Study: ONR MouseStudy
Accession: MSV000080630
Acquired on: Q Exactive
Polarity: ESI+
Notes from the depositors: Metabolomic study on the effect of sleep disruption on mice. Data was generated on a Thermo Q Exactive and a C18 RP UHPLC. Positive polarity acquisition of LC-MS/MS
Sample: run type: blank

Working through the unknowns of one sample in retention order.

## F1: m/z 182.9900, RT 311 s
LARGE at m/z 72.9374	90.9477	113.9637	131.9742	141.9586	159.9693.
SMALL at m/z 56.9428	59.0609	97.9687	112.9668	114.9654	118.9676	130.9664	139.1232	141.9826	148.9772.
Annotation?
Reads as inorganic or metal-containing ion. Estimated probability 0.80.

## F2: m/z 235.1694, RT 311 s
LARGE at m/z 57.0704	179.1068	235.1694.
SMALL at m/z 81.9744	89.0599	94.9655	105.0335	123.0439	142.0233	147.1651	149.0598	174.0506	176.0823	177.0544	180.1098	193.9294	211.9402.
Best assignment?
[M+H]+ of C15H22O2; a weak lead is 3,5-Ditert-butyl-4-hydroxybenzaldehyde, CC(C)(C)c1cc(C=O)cc(C(C)(C)C)c1O or something close to it. Estimated probability 0.55.
Annotated peaks: 57.0704 C4H9+ (C11H14O2 lost) | 105.0335 C7H5O+ (C8H18O lost) | 123.0439 C7H7O2+ (C8H16 lost) | 149.0598 C9H9O2+ (C6H14 lost) | 179.1068 C11H15O2+ (C4H8 lost) | 235.1694 precursor
Ranked candidates for C15H22O2 [M+H]+: 3,5-Ditert-butyl-4-hydroxybenzaldehyde, CC(C)(C)c1cc(C=O)cc(C(C)(C)C)c1O (0.38) | 3,5-Di-tert-butylsalicylaldehyde, CC(C)(C)c1cc(C=O)c(O)c(C(C)(C)C)c1 (0.19) | 3,5-Di-tert-butylbenzoic acid, CC(C)(C)c1cc(C(=O)O)cc(C(C)(C)C)c1 (0.03) | other (0.40)

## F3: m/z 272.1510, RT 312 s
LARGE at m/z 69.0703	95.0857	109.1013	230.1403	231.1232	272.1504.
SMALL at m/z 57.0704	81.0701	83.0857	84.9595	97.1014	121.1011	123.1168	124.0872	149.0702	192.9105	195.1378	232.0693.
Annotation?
Ion formula probably C14H18N5O+. This ion alone may not settle the call. Estimated probability 0.64.
Annotated peaks: 57.0704 C4H9+ | 69.0703 C5H9+ | 81.0701 C6H9+ (C8H9N5O lost) | 83.0857 C6H11+ (C8H7N5O lost) | 95.0857 C7H11+ (C7H7N5O lost) | 97.1014 C7H13+ (C7H5N5O lost) | 109.1013 C8H13+ (C6H5N5O lost) | 121.1011 C9H13+ (C5H5N5O lost) | 123.1168 C9H15+ (C5H3N5O lost) | 124.0872 C6H10N3+ (C8H8N2O lost) | 149.0702 C8H9N2O+ (C6H9N3 lost) | 230.1403 C12H16N5+ (C2H2O lost) | 231.1232 C12H15N4O+ (C2H3N lost) | 272.1504 precursor

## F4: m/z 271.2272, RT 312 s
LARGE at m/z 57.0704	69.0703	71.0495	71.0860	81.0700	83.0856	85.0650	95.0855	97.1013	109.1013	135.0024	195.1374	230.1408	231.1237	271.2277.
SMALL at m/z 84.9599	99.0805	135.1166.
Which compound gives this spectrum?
Ion formula C16H31O3+; adduct and structure open. Estimated probability 0.93.
Annotated peaks: 57.0704 C4H9+ | 69.0703 C5H9+ | 71.0495 C4H7O+ | 71.0860 C5H11+ | 81.0700 C6H9+ (C10H22O3 lost) | 83.0856 C6H11+ (C10H20O3 lost) | 85.0650 C5H9O+ (C11H22O2 lost) | 95.0855 C7H11+ (C9H20O3 lost) | 97.1013 C7H13+ (C9H18O3 lost) | 99.0805 C6H11O+ (C10H20O2 lost) | 109.1013 C8H13+ (C8H18O3 lost) | 135.1166 C10H15+ (C6H16O3 lost) | 271.2277 precursor

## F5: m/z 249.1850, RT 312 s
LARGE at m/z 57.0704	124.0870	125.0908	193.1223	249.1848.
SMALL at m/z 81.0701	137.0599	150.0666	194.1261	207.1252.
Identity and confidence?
[M+H]+ of C16H24O2, probably 3',5'-Bis(tert-butyl)-4'-hydroxyacetophenone, CC(=O)c1cc(C(C)(C)C)c(O)c(C(C)(C)C)c1. Estimated probability 0.71.
Annotated peaks: 57.0704 C4H9+ (C12H16O2 lost) | 137.0599 C8H9O2+ (C8H16 lost) | 193.1223 C12H17O2+ (C4H8 lost) | 249.1848 precursor
Ranked candidates for C16H24O2 [M+H]+: 3',5'-Bis(tert-butyl)-4'-hydroxyacetophenone, CC(=O)c1cc(C(C)(C)C)c(O)c(C(C)(C)C)c1 (0.71) | methyl 3,5-ditert-butylbenzoate, COC(=O)c1cc(C(C)(C)C)cc(C(C)(C)C)c1 (0.06) | 3,5-ditert-butyl-2-methoxybenzaldehyde, COc1c(C=O)cc(C(C)(C)C)cc1C(C)(C)C (0.04) | other (0.19)

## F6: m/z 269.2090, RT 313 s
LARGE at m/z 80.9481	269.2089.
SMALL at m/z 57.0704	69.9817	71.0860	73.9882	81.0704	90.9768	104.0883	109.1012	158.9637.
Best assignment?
No confident match or formula.

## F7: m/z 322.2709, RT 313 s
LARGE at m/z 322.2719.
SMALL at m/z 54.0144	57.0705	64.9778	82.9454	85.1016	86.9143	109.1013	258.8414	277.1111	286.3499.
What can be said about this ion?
Ion formula C18H37NNaO2+; adduct and structure open. This ion alone may not settle the call.

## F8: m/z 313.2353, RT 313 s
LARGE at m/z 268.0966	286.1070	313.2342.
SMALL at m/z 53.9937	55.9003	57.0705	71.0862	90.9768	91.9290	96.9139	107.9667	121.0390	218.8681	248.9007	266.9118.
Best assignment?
No confident match or formula.
